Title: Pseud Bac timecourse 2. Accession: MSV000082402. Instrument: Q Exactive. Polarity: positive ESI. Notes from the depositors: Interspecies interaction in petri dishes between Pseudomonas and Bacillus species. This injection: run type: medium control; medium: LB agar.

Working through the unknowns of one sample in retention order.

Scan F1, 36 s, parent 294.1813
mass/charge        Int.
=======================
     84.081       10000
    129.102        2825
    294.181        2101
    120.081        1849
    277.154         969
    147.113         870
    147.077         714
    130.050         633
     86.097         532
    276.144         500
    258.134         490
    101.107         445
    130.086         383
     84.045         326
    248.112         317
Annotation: [M+H]+ of C15H23N3O3; a weak lead is Lysylphenylalanine, NCCCCC(N)C(=O)NC(Cc1ccccc1)C(=O)O or something close to it. Confidence 0.57.
Chance of each structure for C15H23N3O3 [M+H]+: Lysylphenylalanine, NCCCCC(N)C(=O)NC(Cc1ccccc1)C(=O)O: 0.57 | phenylalanyllysine, NCCCCC(NC(=O)C(N)Cc1ccccc1)C(=O)O: 0.06 | something else: 0.37
Peak formulas, by exact mass: m/z 84.081 C5H10N+ | m/z 86.097 C5H12N+ | m/z 101.107 C5H13N2+ (loss of C10H11NO3) | m/z 120.081 C8H10N+ (loss of C7H14N2O3) | m/z 129.102 C6H13N2O+ (loss of C9H11NO2) | m/z 130.050 C5H8NO3+ (loss of C10H16N2) | m/z 147.077 C5H11N2O3+ (loss of C10H13N) | m/z 147.113 C6H15N2O2+ (loss of C9H9NO) | m/z 277.154 C15H21N2O3+ (loss of NH3) | m/z 294.181 C15H24N3O3+ (precursor)

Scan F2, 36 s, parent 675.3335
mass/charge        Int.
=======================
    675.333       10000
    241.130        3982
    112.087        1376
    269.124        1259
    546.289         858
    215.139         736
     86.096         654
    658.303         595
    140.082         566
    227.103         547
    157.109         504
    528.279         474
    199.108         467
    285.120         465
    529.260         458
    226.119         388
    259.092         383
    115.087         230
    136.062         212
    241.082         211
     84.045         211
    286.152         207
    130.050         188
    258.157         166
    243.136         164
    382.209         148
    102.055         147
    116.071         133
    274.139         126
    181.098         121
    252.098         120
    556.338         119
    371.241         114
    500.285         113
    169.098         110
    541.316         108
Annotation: Likely formula C27H46N8O12 ([M+H]+, ion C27H47N8O12+). Confidence 0.85.
Chance of each structure for C27H46N8O12 [M+H]+: CCC(C)C(NC(=O)C(CCC(=O)O)NC(=O)C(N)CCCNC(=N)N)C(=O)NC(CCC(=O)O)C(=O)NC(CCC(=O)O)C(=O)O (in silico): 0.09 | CC(C)CC(NC(=O)C(CCC(=O)O)NC(=O)C(N)CCCN=C(N)N)C(=O)NC(CCC(=O)O)C(=O)NC(CCC(=O)O)C(=O)O: 0.08 | something else: 0.83
Peak formulas, by exact mass: m/z 84.045 C4H6NO+ | m/z 86.096 C5H12N+ | m/z 112.087 C5H10N3+ | m/z 115.087 C5H11N2O+ | m/z 130.050 C5H8NO3+ | m/z 136.062 C5H6N5+ | m/z 140.082 C6H10N3O+ | m/z 157.109 C6H13N4O+ | m/z 199.108 C9H15N2O3+ | m/z 215.139 C10H19N2O3+ | m/z 226.119 C10H16N3O3+ | m/z 241.082 C10H13N2O5+ | m/z 258.157 C10H20N5O3+ | m/z 286.152 C11H20N5O4+ | m/z 546.289 C22H40N7O9+ (loss of C5H7NO3) | m/z 658.303 C27H44N7O12+ (loss of NH3) | m/z 675.333 C27H47N8O12+ (precursor)

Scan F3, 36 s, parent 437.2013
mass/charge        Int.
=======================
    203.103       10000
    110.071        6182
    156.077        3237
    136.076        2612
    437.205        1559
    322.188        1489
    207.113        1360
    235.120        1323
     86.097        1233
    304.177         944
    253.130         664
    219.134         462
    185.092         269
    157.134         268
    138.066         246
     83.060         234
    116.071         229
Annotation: Likely formula C20H28N4O7 ([M+H]+, ion C20H29N4O7+). This scan alone may not settle the call. Confidence 0.79.
Chance of each structure for C20H28N4O7 [M+H]+: CC(NC(=O)C(N)Cc1ccc(O)cc1)C(=O)N1CCCC1C(=O)NC(CO)C(=O)O (in silico): 0.10 | something else: 0.90
Peak formulas, by exact mass: m/z 86.097 C5H12N+ | m/z 110.071 C5H8N3+ | m/z 136.076 C8H10NO+ | m/z 156.077 C6H10N3O2+ | m/z 203.103 C8H15N2O4+ | m/z 207.113 C11H15N2O2+ | m/z 219.134 C9H19N2O4+ | m/z 235.120 C11H15N4O2+ | m/z 253.130 C11H17N4O3+ (loss of C9H12O4) | m/z 304.177 C14H26NO6+ (loss of C6H3N3O) | m/z 437.205 C20H29N4O7+ (precursor)

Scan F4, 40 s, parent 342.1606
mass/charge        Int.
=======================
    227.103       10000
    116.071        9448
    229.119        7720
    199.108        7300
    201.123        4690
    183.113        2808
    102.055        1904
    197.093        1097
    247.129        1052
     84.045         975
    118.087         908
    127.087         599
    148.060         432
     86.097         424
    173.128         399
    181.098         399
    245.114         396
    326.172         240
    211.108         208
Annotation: Low-mass fragments fit 118.087 C5H12NO2+, 116.071 C5H10NO2+, 102.055 C4H8NO2+, 84.045 C4H6NO+.

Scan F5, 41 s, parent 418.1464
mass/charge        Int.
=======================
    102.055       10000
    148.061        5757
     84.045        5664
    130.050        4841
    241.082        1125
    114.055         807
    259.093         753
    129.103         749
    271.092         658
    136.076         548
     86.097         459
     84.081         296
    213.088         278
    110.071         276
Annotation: Likely formula C16H23N3O10 ([M+H]+, ion C16H24N3O10+). Confidence 0.80.
Peak formulas, by exact mass: m/z 84.045 C4H6NO+ | m/z 86.097 C5H12N+ | m/z 102.055 C4H8NO2+ | m/z 114.055 C5H8NO2+ | m/z 129.103 C6H13N2O+ | m/z 130.050 C5H8NO3+ | m/z 136.076 C8H10NO+ | m/z 148.061 C5H10NO4+ | m/z 241.082 C10H13N2O5+ (loss of C6H11NO5) | m/z 259.093 C10H15N2O6+ (loss of C6H9NO4) | m/z 271.092 C11H15N2O6+ (loss of C5H9NO4)

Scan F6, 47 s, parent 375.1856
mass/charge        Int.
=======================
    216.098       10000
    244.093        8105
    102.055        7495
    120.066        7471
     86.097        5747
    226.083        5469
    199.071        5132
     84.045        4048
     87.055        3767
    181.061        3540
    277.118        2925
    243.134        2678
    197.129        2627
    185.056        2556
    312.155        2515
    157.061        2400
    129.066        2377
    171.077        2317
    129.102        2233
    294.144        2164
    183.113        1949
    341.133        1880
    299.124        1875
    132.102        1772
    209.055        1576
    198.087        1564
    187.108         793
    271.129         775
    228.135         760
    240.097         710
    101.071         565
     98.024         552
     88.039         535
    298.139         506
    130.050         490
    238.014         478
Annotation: [M+H]+ of C15H26N4O7; a weak lead is Asn-Glu-Ile, CCC(C)C(NC(=O)C(CCC(=O)O)NC(=O)C(N)CC(N)=O)C(=O)O or something close to it. Confidence 0.50.
Chance of each structure for C15H26N4O7 [M+H]+: Asn-Glu-Ile, CCC(C)C(NC(=O)C(CCC(=O)O)NC(=O)C(N)CC(N)=O)C(=O)O: 0.07 | Asn-Glu-Leu, CC(C)CC(NC(=O)C(CCC(=O)O)NC(=O)C(N)CC(N)=O)C(=O)O: 0.06 | something else: 0.87
Peak formulas, by exact mass: m/z 84.045 C4H6NO+ | m/z 86.097 C5H12N+ | m/z 87.055 C3H7N2O+ | m/z 88.039 C3H6NO2+ | m/z 98.024 C4H4NO2+ | m/z 101.071 C4H9N2O+ | m/z 102.055 C4H8NO2+ | m/z 120.066 C4H10NO3+ | m/z 129.066 C5H9N2O2+ | m/z 129.102 C6H13N2O+ | m/z 130.050 C5H8NO3+ | m/z 132.102 C6H14NO2+ | m/z 157.061 C6H9N2O3+ | m/z 171.077 C7H11N2O3+ | m/z 181.061 C8H9N2O3+ (loss of C7H18N2O4) | m/z 183.113 C9H15N2O2+ (loss of C6H12N2O5) | m/z 185.056 C7H9N2O4+ (loss of C8H18N2O3) | m/z 187.108 C8H15N2O3+ (loss of C7H12N2O4) | m/z 197.129 C10H17N2O2+ (loss of C5H10N2O5) | m/z 198.087 C8H12N3O3+ (loss of C7H15NO4) | m/z 199.071 C8H11N2O4+ (loss of C7H16N2O3) | m/z 216.098 C8H14N3O4+ (loss of C7H13NO3) | m/z 226.083 C9H12N3O4+ (loss of C6H15NO3) | m/z 228.135 C10H18N3O3+ (loss of C5H9NO4) | m/z 240.097 C10H14N3O4+ (loss of C5H13NO3) | m/z 243.134 C11H19N2O4+ (loss of C4H8N2O3) | m/z 244.093 C9H14N3O5+ (loss of C6H13NO2) | m/z 271.129 C12H19N2O5+ (loss of C3H8N2O2) | m/z 277.118 C14H17N2O4+ (loss of CH10N2O3) | m/z 294.144 C14H20N3O4+ (loss of CH7NO3) | m/z 298.139 C13H20N3O5+ (loss of C2H7NO2) | m/z 299.124 C13H19N2O6+ (loss of C2H8N2O) | m/z 312.155 C14H22N3O5+ (loss of CH5NO2)

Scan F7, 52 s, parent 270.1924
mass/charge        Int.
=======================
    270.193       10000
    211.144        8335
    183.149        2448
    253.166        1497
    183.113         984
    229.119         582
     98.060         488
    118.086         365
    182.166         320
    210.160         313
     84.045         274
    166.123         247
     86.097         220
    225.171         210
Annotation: [M+H]+ of C12H23N5O2; a weak lead is cyclo(L-Leu-Arg), CC(C)CC1NC(=O)C(CCCNC(=N)N)NC1=O or something close to it. Confidence 0.50.
Chance of each structure for C12H23N5O2 [M+H]+: cyclo(L-Leu-Arg), CC(C)CC1NC(=O)C(CCCNC(=N)N)NC1=O: 0.42 | CCC(C)C1NC(=O)C(CCCNC(=N)N)NC1=O (in silico): 0.08 | something else: 0.50
Peak formulas, by exact mass: m/z 98.060 C5H8NO+ (loss of C7H16N4O) | m/z 118.086 C5H12NO2+ (loss of C7H12N4) | m/z 183.113 C9H15N2O2+ (loss of C3H9N3) | m/z 183.149 C10H19N2O+ (loss of C2H5N3O) | m/z 211.144 C11H19N2O2+ (loss of CH5N3) | m/z 253.166 C12H21N4O2+ (loss of NH3) | m/z 270.193 C12H24N5O2+ (precursor)

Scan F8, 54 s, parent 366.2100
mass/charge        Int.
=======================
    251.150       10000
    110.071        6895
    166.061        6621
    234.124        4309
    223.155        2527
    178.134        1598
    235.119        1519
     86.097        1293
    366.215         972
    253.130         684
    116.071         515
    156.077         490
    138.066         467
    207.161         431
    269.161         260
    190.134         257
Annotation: Low-mass fragments fit 116.071 C5H10NO2+, 86.097 C5H12N+.

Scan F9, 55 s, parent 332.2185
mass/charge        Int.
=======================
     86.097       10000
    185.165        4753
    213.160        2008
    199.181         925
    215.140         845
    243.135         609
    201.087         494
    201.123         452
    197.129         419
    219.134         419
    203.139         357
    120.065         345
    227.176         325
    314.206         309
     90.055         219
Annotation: [M+H]+ of C15H29N3O5; a weak lead is Leu-Val-Thr, CC(C)CC(N)C(=O)NC(C(=O)NC(C(=O)O)C(C)O)C(C)C or something close to it. Confidence 0.51.
Chance of each structure for C15H29N3O5 [M+H]+: Leu-Val-Thr, CC(C)CC(N)C(=O)NC(C(=O)NC(C(=O)O)C(C)O)C(C)C: 0.09 | Val-Leu-Thr, CC(C)CC(NC(=O)C(N)C(C)C)C(=O)NC(C(=O)O)C(C)O: 0.05 | Ile-Val-Thr, CCC(C)C(N)C(=O)NC(C(=O)NC(C(=O)O)C(C)O)C(C)C: 0.04 | something else: 0.82
Peak formulas, by exact mass: m/z 86.097 C5H12N+ | m/z 185.165 C10H21N2O+ (loss of C5H9NO4) | m/z 197.129 C10H17N2O2+ (loss of C5H13NO3) | m/z 199.181 C11H23N2O+ (loss of C4H7NO4) | m/z 201.087 C8H13N2O4+ (loss of C7H17NO) | m/z 201.123 C9H17N2O3+ (loss of C6H13NO2) | m/z 213.160 C11H21N2O2+ (loss of C4H9NO3) | m/z 215.140 C10H19N2O3+ (loss of C5H11NO2) | m/z 219.134 C9H19N2O4+ (loss of C6H11NO) | m/z 243.135 C11H19N2O4+ (loss of C4H11NO)

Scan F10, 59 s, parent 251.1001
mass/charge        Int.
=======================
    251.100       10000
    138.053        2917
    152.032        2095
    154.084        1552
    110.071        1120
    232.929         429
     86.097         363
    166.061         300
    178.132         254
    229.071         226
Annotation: Likely formula C10H16N2O4 ([M+Na]+, ion C10H16N2NaO4+). Confidence 0.79.
Peak formulas, by exact mass: m/z 86.097 C5H12N+ (loss of C5H4NNaO4) | m/z 138.053 C5H9NNaO2+ (loss of C5H7NO2) | m/z 152.032 C5H7NNaO3+ (loss of C5H9NO) | m/z 154.084 C6H13NNaO2+ (loss of C4H3NO2) | m/z 251.100 C10H16N2NaO4+ (precursor)

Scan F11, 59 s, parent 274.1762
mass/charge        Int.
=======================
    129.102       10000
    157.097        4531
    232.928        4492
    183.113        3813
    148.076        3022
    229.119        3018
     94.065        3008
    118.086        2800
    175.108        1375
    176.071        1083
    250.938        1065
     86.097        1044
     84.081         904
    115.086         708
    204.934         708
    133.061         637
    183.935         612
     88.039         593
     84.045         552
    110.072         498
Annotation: Mass differences fit C2H7N to 229.119, C3H9NO2 to 183.113. Low-mass fragments fit 118.086 C5H12NO2+, 115.086 C5H11N2O+, 94.065 C6H8N+, 88.039 C3H6NO2+, 86.097 C5H12N+, 84.081 C5H10N+, 84.045 C4H6NO+.

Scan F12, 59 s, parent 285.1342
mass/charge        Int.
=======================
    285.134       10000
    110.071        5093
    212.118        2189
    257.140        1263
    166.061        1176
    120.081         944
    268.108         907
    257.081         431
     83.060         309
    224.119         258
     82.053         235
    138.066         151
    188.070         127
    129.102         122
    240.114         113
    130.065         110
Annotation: Likely CYCLO(-HIS-PHE), O=C1NC(Cc2cnc[nH]2)C(=O)NC1Cc1ccccc1 or a close isomer (C15H16N4O2, [M+H]+). Class: Carboxylic acids and derivatives. Confidence 0.71.
Chance of each structure: CYCLO(-HIS-PHE), O=C1NC(Cc2cnc[nH]2)C(=O)NC1Cc1ccccc1 as [M+H]+: 0.71 | Phe-his, NC(Cc1ccccc1)C(=O)NC(Cc1cnc[nH]1)C(=O)O as [M+H-H2O]+: 0.09 | something else: 0.20
Peak formulas, by exact mass: m/z 83.060 C4H7N2+ | m/z 110.071 C5H8N3+ (loss of C10H9NO2) | m/z 120.081 C8H10N+ (loss of C7H7N3O2) | m/z 166.061 C7H8N3O2+ (loss of C8H9N) | m/z 212.118 C13H14N3+ (loss of C2H3NO2) | m/z 224.119 C14H14N3+ (loss of CH3NO2) | m/z 257.140 C14H17N4O+ (loss of CO) | m/z 268.108 C15H14N3O2+ (loss of NH3) | m/z 285.134 C15H17N4O2+ (precursor)

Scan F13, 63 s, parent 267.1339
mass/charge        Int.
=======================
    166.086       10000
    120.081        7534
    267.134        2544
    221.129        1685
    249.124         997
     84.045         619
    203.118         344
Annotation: Likely H-Thr-Phe-OH, CC(O)C(N)C(=O)NC(Cc1ccccc1)C(=O)O or a close isomer (C13H18N2O4, [M+H]+). Confidence 0.86.
Chance of each structure for C13H18N2O4 [M+H]+: H-Thr-Phe-OH, CC(O)C(N)C(=O)NC(Cc1ccccc1)C(=O)O: 0.86 | something else: 0.14
Peak formulas, by exact mass: m/z 84.045 C4H6NO+ (loss of C9H13NO3) | m/z 120.081 C8H10N+ (loss of C5H9NO4) | m/z 166.086 C9H12NO2+ (loss of C4H7NO2) | m/z 221.129 C12H17N2O2+ (loss of CH2O2) | m/z 249.124 C13H17N2O3+ (loss of H2O) | m/z 267.134 C13H19N2O4+ (precursor)

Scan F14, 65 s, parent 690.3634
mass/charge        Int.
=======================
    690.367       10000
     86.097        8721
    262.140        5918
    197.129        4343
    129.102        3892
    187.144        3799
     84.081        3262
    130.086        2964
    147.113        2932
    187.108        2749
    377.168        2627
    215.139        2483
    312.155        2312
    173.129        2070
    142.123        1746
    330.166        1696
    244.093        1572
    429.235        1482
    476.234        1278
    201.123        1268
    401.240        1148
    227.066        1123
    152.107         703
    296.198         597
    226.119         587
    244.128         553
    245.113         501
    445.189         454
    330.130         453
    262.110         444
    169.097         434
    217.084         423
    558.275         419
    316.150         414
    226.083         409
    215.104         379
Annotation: Likely formula C29H51N7O12 ([M+H]+, ion C29H52N7O12+). This scan alone may not settle the call. Confidence 0.72.
Peak formulas, by exact mass: m/z 84.081 C5H10N+ | m/z 86.097 C5H12N+ | m/z 129.102 C6H13N2O+ | m/z 130.086 C6H12NO2+ | m/z 142.123 C8H16NO+ | m/z 147.113 C6H15N2O2+ | m/z 152.107 C9H14NO+ | m/z 169.097 C8H13N2O2+ | m/z 173.129 C8H17N2O2+ | m/z 187.108 C8H15N2O3+ | m/z 187.144 C9H19N2O2+ | m/z 197.129 C10H17N2O2+ | m/z 201.123 C9H17N2O3+ | m/z 215.139 C10H19N2O3+ | m/z 217.084 C9H9N6O+ | m/z 226.119 C10H16N3O3+ | m/z 244.128 C10H18N3O4+ | m/z 296.198 C15H26N3O3+ | m/z 445.189 C13H29N6O11+ | m/z 690.367 C29H52N7O12+ (precursor)

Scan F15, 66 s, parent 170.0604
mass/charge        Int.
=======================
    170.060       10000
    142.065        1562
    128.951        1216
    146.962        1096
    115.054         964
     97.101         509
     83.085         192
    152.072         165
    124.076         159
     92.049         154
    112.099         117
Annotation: Ion formula C11H8NO+; adduct and structure open.
